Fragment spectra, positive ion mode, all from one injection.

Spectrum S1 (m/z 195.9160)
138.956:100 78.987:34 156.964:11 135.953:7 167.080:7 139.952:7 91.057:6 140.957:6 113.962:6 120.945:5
Reads as inorganic or metal-containing ion. Retention time: 0.5 min.

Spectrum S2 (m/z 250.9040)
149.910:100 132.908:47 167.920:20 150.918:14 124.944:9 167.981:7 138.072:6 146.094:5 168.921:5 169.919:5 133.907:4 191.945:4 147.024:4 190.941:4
Reads as inorganic or metal-containing ion. Retention time: 0.6 min.

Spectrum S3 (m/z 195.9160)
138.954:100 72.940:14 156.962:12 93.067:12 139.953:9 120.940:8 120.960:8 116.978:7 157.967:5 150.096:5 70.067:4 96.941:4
Reads as inorganic or metal-containing ion. Retention time: 0.6 min.

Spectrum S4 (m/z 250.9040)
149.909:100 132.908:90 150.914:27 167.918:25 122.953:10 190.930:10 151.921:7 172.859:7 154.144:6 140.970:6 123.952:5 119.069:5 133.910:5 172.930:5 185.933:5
Reads as inorganic or metal-containing ion. Retention time: 0.6 min.

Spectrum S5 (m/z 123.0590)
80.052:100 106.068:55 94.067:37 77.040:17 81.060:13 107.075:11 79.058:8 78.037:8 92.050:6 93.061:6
Precursor loses HNCO to 80.052. No confident formula. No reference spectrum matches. Retention time: 0.6 min.

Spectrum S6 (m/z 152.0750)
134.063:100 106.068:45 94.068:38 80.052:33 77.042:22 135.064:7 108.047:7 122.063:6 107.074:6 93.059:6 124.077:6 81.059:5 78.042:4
Precursor loses CH2O2 to 106.068, C2H5NO2 to 77.042. No confident formula. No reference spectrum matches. Retention time: 0.6 min.

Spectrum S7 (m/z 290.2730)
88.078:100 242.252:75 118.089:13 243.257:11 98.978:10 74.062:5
Tentative composition C16H36NO3+. Much of the strong signal is not assigned to this ion. Retention time: 0.7 min.

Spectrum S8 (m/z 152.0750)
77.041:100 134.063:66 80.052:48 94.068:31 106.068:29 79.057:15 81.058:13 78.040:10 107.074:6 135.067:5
Precursor loses H2O to 134.063, C2H5NO2 to 77.041. No confident formula. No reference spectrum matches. Retention time: 0.7 min.

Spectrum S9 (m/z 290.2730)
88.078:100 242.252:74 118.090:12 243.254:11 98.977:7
Tentative composition C16H36NO3+. Much of the strong signal is not assigned to this ion. Retention time: 0.7 min.

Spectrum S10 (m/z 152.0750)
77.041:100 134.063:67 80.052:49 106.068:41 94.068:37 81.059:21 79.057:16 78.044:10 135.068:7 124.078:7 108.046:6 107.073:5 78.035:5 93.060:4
Precursor loses H2O to 134.063, CH2O2 to 106.068, C2H5NO2 to 77.041. No confident formula. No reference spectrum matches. Retention time: 0.7 min.

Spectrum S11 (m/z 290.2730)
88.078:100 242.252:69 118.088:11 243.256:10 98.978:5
Tentative composition C16H36NO3+. Much of the strong signal is not assigned to this ion. Retention time: 0.7 min.

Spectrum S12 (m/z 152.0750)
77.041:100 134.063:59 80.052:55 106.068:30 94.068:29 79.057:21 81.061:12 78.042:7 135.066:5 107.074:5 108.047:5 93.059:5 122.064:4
Precursor loses H2O to 134.063, C2H5NO2 to 77.041. No confident formula. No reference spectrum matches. Retention time: 0.7 min.

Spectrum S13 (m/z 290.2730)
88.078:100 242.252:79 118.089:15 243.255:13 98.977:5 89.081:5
Tentative composition C16H36NO3+. Much of the strong signal is not assigned to this ion. Retention time: 0.7 min.

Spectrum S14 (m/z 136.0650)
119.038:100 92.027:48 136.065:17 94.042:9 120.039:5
Precursor loses NH3 to 119.038. Tentative formulas, best first: C4H11ClN3+ 0.44. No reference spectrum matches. Retention time: 0.7 min.

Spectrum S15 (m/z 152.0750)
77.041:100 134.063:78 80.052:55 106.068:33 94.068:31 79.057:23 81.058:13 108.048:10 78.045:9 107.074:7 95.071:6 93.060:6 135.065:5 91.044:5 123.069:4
Precursor loses H2O to 134.063, CH2O2 to 106.068. No confident formula. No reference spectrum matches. Retention time: 0.7 min.

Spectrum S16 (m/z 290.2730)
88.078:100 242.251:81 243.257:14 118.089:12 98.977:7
Tentative composition C16H36NO3+. Much of the strong signal is not assigned to this ion. Retention time: 0.7 min.

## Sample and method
Mass spectrometer: Xevo G2 Q-Tof
Preparation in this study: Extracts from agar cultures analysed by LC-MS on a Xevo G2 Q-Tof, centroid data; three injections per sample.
Study design: Bacillus velezensis was grown alone and in co-culture with the pathogens Burkholderia glumae, Gaeumannomyces graminis and Rhizoctonia solani on LB or PDA. Extracts from monocultures, co-culture zones and interaction zones were compared with medium blanks to study metabolites produced during antagonism.
Medium: PDA
Run type: medium control
Data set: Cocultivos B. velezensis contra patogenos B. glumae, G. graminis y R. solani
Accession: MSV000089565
